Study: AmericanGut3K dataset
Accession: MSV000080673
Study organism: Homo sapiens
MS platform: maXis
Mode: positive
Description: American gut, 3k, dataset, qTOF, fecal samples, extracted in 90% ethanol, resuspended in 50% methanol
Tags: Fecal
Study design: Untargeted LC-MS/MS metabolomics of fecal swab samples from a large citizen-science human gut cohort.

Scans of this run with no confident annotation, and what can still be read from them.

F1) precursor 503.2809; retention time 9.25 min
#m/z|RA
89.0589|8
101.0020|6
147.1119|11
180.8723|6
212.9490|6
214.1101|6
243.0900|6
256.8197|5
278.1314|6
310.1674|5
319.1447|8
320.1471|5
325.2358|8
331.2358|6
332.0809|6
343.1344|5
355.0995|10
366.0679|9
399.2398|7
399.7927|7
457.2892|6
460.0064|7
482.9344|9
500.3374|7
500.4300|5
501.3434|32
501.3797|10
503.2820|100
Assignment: Fragments with one fitting formula: 147.1119 C6H15N2O2+, 89.0589 C4H9O2+. Often a marker: 89.0589 (polyethylene glycol unit); isomers are possible. No formula scored well. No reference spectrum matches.

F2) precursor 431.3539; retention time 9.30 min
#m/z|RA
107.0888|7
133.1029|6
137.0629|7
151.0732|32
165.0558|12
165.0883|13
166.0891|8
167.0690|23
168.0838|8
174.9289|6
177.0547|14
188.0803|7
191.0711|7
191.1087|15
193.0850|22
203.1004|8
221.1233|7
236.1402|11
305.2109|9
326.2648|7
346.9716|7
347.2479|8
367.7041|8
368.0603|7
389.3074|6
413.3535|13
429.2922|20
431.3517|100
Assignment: The ion is C28H47O3+. This scan alone may not settle the call.

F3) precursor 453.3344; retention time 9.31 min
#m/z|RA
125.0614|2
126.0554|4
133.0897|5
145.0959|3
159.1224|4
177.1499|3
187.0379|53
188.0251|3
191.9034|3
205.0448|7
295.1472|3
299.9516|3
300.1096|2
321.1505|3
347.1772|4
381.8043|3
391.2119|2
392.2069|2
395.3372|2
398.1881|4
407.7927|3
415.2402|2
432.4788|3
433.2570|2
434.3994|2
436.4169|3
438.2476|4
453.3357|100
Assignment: Tentative composition C30H45O3+. This scan alone may not settle the call. Estimated probability 0.75.
Annotated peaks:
  453.3357: C30H45O3+ (precursor)
  187.0379: C11H7O3+

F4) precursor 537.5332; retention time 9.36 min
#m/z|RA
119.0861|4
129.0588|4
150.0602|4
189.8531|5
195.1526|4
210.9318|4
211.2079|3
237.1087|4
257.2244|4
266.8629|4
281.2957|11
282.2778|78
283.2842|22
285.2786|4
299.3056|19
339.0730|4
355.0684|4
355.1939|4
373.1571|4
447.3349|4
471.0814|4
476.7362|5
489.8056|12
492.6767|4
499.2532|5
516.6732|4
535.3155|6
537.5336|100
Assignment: Tentatively N-[2-(hexadecanoylamino)ethyl]hexadecanamide, CCCCCCCCCCCCCCCC(=O)NCCNC(=O)CCCCCCCCCCCCCCC or a related isomer (C34H68N2O2, [M+H]+). This scan alone may not settle the call. Estimated probability 0.69.
Structure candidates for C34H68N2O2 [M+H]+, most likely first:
  N-[2-(hexadecanoylamino)ethyl]hexadecanamide, CCCCCCCCCCCCCCCC(=O)NCCNC(=O)CCCCCCCCCCCCCCC, p=69%
  none of these, p=31%
Annotated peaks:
  537.5336: C34H69N2O2+ (precursor)
  299.3056: C18H39N2O+
  285.2786: C18H37O2+
  282.2778: C18H36NO+
  281.2957: C18H37N2+
  257.2244: C19H29+
  119.0861: C9H11+

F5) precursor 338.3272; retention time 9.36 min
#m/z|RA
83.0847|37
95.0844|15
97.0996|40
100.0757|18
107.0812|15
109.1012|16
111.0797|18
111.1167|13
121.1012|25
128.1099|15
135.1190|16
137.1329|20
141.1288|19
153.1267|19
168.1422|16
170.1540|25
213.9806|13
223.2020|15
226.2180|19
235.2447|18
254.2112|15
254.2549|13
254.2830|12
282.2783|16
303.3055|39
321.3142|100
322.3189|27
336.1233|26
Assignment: Fragments with one fitting formula: 137.1329 C10H17+, 121.1012 C9H13+, 111.1167 C8H15+, 109.1012 C8H13+, 107.0812 C3H11N2O2+, 83.0847 C6H11+. No formula scored well. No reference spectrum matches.

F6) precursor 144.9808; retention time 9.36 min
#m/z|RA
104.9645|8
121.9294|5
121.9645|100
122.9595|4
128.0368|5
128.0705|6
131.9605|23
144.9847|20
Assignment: Likely inorganic or metal-containing ion. Estimated probability 0.80.

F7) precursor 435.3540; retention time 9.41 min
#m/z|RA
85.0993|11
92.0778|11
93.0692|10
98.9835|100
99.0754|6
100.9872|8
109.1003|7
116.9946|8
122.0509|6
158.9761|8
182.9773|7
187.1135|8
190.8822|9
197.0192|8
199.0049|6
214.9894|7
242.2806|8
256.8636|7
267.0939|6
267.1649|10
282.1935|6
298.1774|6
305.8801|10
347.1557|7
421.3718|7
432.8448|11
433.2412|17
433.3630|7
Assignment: Fragments with one fitting formula: 109.1003 C8H13+, 93.0692 C7H9+. No formula scored well. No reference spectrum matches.

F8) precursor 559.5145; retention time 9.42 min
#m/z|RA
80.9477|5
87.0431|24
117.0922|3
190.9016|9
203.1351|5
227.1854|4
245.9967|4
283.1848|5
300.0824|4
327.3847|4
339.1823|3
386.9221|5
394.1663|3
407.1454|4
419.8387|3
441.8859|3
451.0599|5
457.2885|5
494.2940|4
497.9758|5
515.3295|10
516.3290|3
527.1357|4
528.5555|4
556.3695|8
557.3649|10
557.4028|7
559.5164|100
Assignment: Tentative composition C34H68N2NaO2+. This ion alone may not settle the call.

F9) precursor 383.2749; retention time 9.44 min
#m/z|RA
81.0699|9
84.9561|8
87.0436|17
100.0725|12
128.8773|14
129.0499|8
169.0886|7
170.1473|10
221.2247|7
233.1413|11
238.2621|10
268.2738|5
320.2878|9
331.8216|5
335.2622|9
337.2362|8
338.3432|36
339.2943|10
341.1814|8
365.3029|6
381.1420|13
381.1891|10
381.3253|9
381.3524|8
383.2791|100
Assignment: Fragments with one fitting formula: 87.0436 C4H7O2+, 81.0699 C6H9+. No formula scored well. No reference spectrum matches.

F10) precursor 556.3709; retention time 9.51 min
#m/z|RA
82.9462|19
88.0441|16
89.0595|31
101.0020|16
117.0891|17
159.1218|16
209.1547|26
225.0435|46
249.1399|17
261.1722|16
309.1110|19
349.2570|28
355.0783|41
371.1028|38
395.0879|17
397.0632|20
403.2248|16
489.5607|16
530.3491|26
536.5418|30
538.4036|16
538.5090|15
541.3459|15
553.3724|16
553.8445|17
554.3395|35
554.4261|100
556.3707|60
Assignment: Fragments with one fitting formula: 89.0595 C4H9O2+. Often a marker: 89.0595 (polyethylene glycol unit); isomers are possible. No formula scored well. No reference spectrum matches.

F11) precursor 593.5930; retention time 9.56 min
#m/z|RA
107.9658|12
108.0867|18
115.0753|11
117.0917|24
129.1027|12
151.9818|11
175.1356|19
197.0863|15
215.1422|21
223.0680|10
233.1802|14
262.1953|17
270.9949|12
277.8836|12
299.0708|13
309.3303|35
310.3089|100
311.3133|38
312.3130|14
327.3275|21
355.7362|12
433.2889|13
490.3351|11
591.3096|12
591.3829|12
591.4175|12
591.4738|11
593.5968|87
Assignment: Fragments with one fitting formula: 129.1027 C6H13N2O+, 117.0917 C6H13O2+, 115.0753 C6H11O2+. No formula scored well. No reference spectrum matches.

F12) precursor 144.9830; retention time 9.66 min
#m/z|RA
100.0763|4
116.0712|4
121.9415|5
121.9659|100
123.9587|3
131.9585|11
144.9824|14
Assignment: Likely inorganic or metal-containing ion. Estimated probability 0.80.

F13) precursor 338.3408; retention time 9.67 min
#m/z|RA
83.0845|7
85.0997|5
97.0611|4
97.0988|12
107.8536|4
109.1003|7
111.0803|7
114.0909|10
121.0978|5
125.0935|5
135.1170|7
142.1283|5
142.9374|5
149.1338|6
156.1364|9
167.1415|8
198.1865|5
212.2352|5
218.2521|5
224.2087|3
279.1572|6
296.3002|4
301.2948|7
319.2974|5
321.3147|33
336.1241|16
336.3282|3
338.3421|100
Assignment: The ion is C22H44NO+. This scan alone may not settle the call.

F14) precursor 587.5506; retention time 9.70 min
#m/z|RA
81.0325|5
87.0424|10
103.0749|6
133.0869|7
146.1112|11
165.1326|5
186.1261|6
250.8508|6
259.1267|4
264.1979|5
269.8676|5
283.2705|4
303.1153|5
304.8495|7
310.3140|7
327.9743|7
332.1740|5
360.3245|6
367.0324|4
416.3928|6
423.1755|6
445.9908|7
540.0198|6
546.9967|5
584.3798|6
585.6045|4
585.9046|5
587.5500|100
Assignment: Tentative composition C36H72N2NaO2+. This ion alone may not settle the call.

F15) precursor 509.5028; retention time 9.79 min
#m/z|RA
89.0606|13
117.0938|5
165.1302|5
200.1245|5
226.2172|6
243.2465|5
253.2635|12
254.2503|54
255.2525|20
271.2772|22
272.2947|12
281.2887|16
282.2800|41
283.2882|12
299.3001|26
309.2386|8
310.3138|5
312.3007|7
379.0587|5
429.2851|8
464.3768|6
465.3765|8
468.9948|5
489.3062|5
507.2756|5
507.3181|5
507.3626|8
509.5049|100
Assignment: Tentative composition C32H65N2O2+. This scan alone may not settle the call.

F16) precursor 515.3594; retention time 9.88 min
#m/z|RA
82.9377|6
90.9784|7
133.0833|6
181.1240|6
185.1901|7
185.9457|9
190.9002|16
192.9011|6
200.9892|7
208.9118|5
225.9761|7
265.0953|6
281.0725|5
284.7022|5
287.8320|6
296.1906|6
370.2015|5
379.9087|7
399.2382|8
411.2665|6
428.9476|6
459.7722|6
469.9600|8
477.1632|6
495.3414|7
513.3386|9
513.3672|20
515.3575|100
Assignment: Tentative composition C28H51O8+. This scan alone may not settle the call.

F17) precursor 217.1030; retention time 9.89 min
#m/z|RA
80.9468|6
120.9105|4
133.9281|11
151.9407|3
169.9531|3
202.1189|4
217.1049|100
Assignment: Likely inorganic or metal-containing ion. This scan alone may not settle the call. Estimated probability 0.58.

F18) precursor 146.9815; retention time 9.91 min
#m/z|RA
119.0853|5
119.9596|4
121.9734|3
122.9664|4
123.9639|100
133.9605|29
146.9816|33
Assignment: Likely inorganic or metal-containing ion. Estimated probability 0.80.

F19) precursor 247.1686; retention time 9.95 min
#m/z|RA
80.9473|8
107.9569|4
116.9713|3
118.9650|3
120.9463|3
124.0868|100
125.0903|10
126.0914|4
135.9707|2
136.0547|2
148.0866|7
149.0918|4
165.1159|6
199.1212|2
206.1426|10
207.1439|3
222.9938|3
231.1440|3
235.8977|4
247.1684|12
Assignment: Tentative composition C16H23O2+. This scan alone may not settle the call. Much of the strong signal is not assigned to this ion.
